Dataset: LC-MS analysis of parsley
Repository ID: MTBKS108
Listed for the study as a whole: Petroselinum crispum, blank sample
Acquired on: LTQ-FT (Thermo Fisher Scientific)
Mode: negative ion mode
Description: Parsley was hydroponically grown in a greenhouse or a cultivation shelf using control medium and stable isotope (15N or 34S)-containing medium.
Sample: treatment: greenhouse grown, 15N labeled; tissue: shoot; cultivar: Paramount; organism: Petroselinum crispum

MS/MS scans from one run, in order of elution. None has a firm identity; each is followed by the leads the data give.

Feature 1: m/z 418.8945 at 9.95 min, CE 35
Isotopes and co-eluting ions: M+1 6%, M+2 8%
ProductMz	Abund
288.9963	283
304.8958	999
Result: Likely inorganic or metal-containing ion. A better scan would help confirm this.

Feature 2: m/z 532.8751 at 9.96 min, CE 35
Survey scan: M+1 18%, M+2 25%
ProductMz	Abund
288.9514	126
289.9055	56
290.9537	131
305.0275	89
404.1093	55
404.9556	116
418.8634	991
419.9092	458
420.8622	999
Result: Likely inorganic or metal-containing ion.

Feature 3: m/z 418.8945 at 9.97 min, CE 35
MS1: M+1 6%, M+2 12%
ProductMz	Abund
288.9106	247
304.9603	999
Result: Likely inorganic or metal-containing ion. A better scan would help confirm this.
